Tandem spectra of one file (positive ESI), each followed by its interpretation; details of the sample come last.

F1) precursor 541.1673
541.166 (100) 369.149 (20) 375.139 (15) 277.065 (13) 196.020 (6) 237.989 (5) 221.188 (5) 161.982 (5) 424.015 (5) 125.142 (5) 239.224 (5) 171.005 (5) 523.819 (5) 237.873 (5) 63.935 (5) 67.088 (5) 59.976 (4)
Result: Ion formula probably C26H30NaO11+. It comes off at 13.2 min.

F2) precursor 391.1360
149.023 (100)[C8H5O3+] 391.136 (78)[C18H24NaO8+ (precursor)] 305.061 (7) 229.990 (3) 167.033 (3) 217.252 (3) 59.908 (3) 76.986 (3) 90.056 (3) 175.983 (3) 173.028 (3) 127.044 (3) 56.016 (3) 85.958 (3) 123.943 (3) 58.893 (3) 218.783 (3)
Result: Ion formula probably C18H24NaO8+. This scan alone may not settle the call. Estimated probability 0.87. It comes off at 13.3 min.

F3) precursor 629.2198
629.219 (100)[C30H38NaO13+ (precursor)] 375.140 (39)[C18H24NaO7+] 277.067 (23)[C12H14NaO6+] 541.163 (17) 595.681 (6) 379.168 (6)[C27H23O2+] 189.055 (5)[C11H9O3+] 173.029 (5)[C3H9O8+] 343.129 (4)[C21H20NaO3+] 136.132 (4) 141.000 (4) 137.876 (4) 80.069 (4) 53.021 (4)
Result: Ion formula probably C30H38NaO13+. Estimated probability 0.83. It comes off at 13.4 min.

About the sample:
Source given for the study: environmental samples
Acquired on: Q Exactive
Study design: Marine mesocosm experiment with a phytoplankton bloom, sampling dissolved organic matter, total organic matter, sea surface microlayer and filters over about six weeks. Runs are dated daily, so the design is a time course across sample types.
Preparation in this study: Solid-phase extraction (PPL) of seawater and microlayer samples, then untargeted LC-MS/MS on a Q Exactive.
Sample: extract: solid-phase extraction (PPL); setting: seaspray mesocosm; material: sea surface microlayer
Study: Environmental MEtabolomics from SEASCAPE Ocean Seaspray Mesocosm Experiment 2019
